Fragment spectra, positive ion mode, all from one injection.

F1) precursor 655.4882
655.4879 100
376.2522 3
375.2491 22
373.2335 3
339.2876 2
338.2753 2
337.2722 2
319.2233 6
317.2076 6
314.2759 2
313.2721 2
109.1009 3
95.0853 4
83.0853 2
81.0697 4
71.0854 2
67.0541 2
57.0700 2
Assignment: Likely formula C39H68O6 ([M+Na]+, ion C39H68NaO6+). A better scan would help confirm this. RT = 618 s.
Peaks: m/z 655.4879 C39H68NaO6+ precursor; m/z 375.2491 C21H36NaO4+; m/z 373.2335 C21H34NaO4+; m/z 339.2876 C21H39O3+; m/z 337.2722 C21H37O3+; m/z 319.2233 C18H32NaO3+; m/z 317.2076 C18H30NaO3+; m/z 313.2721 C19H37O3+; m/z 109.1009 C8H13+; m/z 95.0853 C7H11+; m/z 83.0853 C6H11+; m/z 81.0697 C6H9+; m/z 71.0854 C5H11+; m/z 67.0541 C5H7+; m/z 57.0700 C4H9+

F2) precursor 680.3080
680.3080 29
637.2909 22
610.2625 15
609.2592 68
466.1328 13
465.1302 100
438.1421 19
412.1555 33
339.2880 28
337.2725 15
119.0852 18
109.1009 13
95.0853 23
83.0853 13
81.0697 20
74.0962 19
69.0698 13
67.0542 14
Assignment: Small ions: 119.0852 C9H11+, 109.1009 C8H13+, 95.0853 C7H11+, 83.0853 C6H11+, 81.0697 C6H9+, 74.0962 C4H12N+, 69.0698 C5H9+, 67.0542 C5H7+. Ranked ion formulas (unconfirmed): C34H50NO11S+ (score 0.14, explains 92%); C30H50NO16+ (score 0.13, explains 91%). RT = 617 s

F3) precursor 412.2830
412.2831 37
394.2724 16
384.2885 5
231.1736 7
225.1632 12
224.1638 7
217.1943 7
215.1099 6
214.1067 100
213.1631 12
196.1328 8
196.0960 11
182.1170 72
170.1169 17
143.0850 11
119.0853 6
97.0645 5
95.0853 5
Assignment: The ion is C26H38NO3+. Likely class: Prenol lipids. RT = 617 s.
Peaks: m/z 412.2831 C26H38NO3+ precursor; m/z 394.2724 C26H36NO2+ (loss of H2O); m/z 384.2885 C25H38NO2+ (loss of CO); m/z 231.1736 C16H23O+; m/z 225.1632 C17H21+; m/z 224.1638 C13H22NO2+; m/z 217.1943 C16H25+; m/z 213.1631 C16H21+; m/z 196.1328 C11H18NO2+; m/z 196.0960 C10H14NO3+; m/z 182.1170 C10H16NO2+; m/z 170.1169 C9H16NO2+; m/z 143.0850 C11H11+; m/z 119.0853 C9H11+; m/z 97.0645 C6H9O+; m/z 95.0853 C7H11+

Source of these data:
Organism or sample type: Alternaria
Acquired on: Q Exactive
This injection: material: fungal culture extract; extract: ethyl acetate; time: 3 weeks; method: C18 reverse phase, positive ESI, Q Exactive
Study: Chemical and Genetic Fungal Diversity
